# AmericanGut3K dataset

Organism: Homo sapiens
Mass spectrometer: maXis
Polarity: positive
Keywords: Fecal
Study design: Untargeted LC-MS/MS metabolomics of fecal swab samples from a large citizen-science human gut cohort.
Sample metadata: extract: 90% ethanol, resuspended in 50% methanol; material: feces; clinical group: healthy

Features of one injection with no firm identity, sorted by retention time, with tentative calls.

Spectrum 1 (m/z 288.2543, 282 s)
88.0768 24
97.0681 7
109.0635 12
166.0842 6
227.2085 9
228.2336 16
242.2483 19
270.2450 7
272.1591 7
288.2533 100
Composition C16H34NO3+; not identified further. A better scan would help confirm this.

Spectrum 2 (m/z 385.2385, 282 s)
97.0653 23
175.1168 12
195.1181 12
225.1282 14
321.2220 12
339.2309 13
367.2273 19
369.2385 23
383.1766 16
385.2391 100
Best ion formula, uncertain: C24H33O4+.

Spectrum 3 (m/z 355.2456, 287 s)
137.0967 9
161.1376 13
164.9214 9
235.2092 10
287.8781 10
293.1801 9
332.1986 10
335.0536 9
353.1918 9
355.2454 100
Composition C18H36NaO5+; not identified further. Another ion of the same compound would help confirm this.

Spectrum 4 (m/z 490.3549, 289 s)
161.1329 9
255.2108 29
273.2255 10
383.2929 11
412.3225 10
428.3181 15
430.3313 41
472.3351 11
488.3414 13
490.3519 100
Ion C29H48NO5+, likely [M+H]+ of C29H47NO5; structure open. Class: Steroids and steroid derivatives. A better scan would help confirm this. Confidence 0.87.
Peak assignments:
  161.1329 C12H17+
  255.2108 C19H27+
  383.2929 C26H39O2+ loss of C3H9NO3
  412.3225 C27H42NO2+ loss of C2H6O3
  430.3313 C27H44NO3+ loss of C2H4O2
  490.3519 precursor

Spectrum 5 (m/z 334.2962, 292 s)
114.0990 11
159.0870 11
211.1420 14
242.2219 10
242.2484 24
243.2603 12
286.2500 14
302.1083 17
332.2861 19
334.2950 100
Best ion formula, uncertain: C18H40NO4+. A better scan would help confirm this.

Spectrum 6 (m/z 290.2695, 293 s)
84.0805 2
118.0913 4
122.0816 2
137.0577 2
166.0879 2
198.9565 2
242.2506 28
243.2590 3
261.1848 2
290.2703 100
Composition C16H36NO3+; not identified further. A better scan would help confirm this.

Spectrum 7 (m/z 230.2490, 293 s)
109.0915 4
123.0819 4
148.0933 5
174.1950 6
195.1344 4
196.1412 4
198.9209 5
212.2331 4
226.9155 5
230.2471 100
Best ion formula, uncertain: C14H32NO+. A better scan would help confirm this.

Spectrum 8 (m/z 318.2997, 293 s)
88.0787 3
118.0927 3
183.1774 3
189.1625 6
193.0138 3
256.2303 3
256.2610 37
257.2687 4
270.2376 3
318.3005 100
Best ion formula, uncertain: C18H40NO3+. A better scan would help confirm this.

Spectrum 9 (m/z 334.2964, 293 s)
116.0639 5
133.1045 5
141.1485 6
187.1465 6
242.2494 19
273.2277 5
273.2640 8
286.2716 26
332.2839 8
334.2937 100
Best ion formula, uncertain: C18H40NO4+. A better scan would help confirm this.

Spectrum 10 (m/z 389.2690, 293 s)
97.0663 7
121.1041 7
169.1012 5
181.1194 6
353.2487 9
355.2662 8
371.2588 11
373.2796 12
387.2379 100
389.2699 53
Best ion formula, uncertain: C24H37O4+. Much of the strong signal is not assigned to this ion.

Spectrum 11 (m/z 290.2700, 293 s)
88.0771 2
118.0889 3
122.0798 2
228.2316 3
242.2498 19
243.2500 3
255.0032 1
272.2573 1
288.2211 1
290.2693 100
Composition C16H36NO3+; not identified further. A better scan would help confirm this.

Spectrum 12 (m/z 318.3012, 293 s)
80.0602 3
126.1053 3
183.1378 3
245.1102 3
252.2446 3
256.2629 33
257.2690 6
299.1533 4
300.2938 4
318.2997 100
Best ion formula, uncertain: C18H40NO3+. Class: Organonitrogen compounds. Confidence 0.86.
Peak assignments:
  256.2629 C16H34NO+ loss of C2H6O2

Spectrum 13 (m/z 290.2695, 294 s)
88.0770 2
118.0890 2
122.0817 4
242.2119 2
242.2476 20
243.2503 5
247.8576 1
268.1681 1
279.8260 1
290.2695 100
Composition C16H36NO3+; not identified further. A better scan would help confirm this. Confidence 0.95.
Peak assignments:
  122.0817 C4H12NO3+ loss of C12H24
  242.2119 C14H28NO2+ loss of C2H8O
  242.2476 C15H32NO+ loss of CH4O2
  290.2695 precursor
Structure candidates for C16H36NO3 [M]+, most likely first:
  dodecyl-hydroxy-bis(2-hydroxyethyl)azanium, CCCCCCCCCCCC[N+](O)(CCO)CCO 30%
  other 70%

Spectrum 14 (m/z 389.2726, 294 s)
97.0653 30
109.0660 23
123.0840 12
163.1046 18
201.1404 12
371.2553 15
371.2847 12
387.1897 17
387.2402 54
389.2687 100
By mass alone: 97.0653 C6H9O+. Formula: undetermined. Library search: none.

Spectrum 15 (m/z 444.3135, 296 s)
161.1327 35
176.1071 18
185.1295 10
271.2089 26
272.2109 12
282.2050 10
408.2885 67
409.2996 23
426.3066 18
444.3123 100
Best ion formula, uncertain: C24H46NO4S+.

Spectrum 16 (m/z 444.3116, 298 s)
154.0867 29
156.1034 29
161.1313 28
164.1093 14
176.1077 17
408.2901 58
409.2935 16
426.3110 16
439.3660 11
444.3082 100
Best ion formula, uncertain: C27H42NO4+.

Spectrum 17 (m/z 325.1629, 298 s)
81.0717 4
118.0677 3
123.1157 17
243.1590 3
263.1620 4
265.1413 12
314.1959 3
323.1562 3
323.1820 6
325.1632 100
Mass differences fit C2H4O2 to 265.1413. Formula: undetermined. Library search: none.

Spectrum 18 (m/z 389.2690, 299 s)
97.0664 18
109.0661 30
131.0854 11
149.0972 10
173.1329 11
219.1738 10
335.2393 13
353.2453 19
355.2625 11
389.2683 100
Composition C24H37O4+; not identified further.

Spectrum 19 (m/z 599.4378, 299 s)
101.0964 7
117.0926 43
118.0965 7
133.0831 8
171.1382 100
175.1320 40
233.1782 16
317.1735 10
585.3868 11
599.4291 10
Best ion formula, uncertain: C30H63O11+. Class: Organooxygen compounds. Confidence 0.60.
Peak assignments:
  101.0964 C6H13O+
  171.1382 C10H19O2+
  175.1320 C9H19O3+
  317.1735 C19H25O4+
  599.4291 precursor
Structure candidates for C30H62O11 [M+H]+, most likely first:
  PPG (10), CC(O)COC(C)COC(C)COC(C)COC(C)COC(C)COC(C)COC(C)COC(C)COC(C)CO 31%
  CC(O)COC(C)COC(C)COC(C)COC(C)COCC(C)OCC(C)OCC(C)OCC(C)OCC(C)O 8%
  other 61%

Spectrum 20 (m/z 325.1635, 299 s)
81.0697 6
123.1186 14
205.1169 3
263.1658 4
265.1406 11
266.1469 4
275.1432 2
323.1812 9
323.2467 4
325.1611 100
Best ion formula, uncertain: C15H26NaO6+. A better scan would help confirm this.

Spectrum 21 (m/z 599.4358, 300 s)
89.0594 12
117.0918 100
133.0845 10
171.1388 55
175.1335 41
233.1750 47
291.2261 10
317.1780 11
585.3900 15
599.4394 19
Tentatively PPG (10), CC(O)COC(C)COC(C)COC(C)COC(C)COC(C)COC(C)COC(C)COC(C)COC(C)CO (C30H62O11, [M+H]+). Class: Organooxygen compounds. Confidence 0.52.
Peak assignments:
  89.0594 C4H9O2+
  117.0918 C6H13O2+
  175.1335 C9H19O3+
  233.1750 C12H25O4+
  599.4394 precursor
Structure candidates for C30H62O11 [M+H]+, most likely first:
  PPG (10), CC(O)COC(C)COC(C)COC(C)COC(C)COC(C)COC(C)COC(C)COC(C)COC(C)CO 52%
  CC(O)COC(C)COC(C)COC(C)COC(C)COCC(C)OCC(C)OCC(C)OCC(C)OCC(C)O 16%
  other 32%

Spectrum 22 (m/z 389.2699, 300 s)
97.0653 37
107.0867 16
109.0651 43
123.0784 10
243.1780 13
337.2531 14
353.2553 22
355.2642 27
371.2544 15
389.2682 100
Best ion formula, uncertain: C24H37O4+.

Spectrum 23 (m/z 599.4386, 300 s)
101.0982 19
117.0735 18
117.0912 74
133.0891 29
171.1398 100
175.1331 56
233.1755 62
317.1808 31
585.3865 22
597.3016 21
Composition C30H63O11+; not identified further. A better scan would help confirm this. Much of the strong signal is not assigned to this ion.

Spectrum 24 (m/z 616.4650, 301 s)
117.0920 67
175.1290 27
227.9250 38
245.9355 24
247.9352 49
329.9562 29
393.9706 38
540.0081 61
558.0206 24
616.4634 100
Best ion formula, uncertain: C30H66NO11+. A better scan would help confirm this. Much of the strong signal is not assigned to this ion.

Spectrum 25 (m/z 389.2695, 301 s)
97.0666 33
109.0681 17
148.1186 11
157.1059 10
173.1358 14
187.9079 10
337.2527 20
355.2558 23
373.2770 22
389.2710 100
Formula: undetermined. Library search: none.

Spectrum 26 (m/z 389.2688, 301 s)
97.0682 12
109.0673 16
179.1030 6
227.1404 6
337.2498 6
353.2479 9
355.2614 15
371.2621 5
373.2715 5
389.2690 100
Best ion formula, uncertain: C24H37O4+.

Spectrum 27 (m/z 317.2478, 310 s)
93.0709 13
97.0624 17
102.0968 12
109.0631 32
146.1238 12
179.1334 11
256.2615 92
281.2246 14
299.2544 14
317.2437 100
Formula: undetermined. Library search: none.

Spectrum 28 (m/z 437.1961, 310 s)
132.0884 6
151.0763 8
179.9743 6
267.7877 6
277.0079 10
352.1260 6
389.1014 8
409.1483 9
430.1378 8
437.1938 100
Best ion formula, uncertain: C24H30NaO6+. A better scan would help confirm this.

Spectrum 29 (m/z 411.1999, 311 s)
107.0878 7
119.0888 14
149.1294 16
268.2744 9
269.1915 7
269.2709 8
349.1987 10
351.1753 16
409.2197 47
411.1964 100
Composition C19H32NaO8+; not identified further. A better scan would help confirm this.

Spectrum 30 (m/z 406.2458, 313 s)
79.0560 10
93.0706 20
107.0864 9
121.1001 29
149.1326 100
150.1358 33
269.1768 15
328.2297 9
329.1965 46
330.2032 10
Best ion formula, uncertain: C19H36NO8+. A better scan would help confirm this. Confidence 0.79.
Peak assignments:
  93.0706 C7H9+
  121.1001 C9H13+
  149.1326 C11H17+
  269.1768 C18H23NO+•
  329.1965 C17H29O6+ loss of C2H7NO2

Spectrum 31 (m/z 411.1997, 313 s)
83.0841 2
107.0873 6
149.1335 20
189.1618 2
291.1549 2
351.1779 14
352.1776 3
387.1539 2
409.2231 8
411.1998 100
Composition C19H32NaO8+; not identified further. A better scan would help confirm this.

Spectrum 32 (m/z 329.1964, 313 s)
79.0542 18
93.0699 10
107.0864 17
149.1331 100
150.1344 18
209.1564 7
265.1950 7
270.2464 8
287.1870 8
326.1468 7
Ion C17H29O6+, likely [M+H]+ of C17H28O6; structure open. A better scan would help confirm this. Confidence 0.72.
Peak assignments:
  79.0542 C6H7+
  93.0699 C7H9+
  149.1331 C11H17+ loss of C6H12O6

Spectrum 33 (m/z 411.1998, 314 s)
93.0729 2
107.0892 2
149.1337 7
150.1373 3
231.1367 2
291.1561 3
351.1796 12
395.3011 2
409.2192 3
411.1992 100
Best ion formula, uncertain: C19H32NaO8+. A better scan would help confirm this.

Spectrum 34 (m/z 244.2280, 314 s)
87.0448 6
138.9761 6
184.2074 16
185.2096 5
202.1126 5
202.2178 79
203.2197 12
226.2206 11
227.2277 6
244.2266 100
Composition C14H30NO2+; not identified further. A better scan would help confirm this.
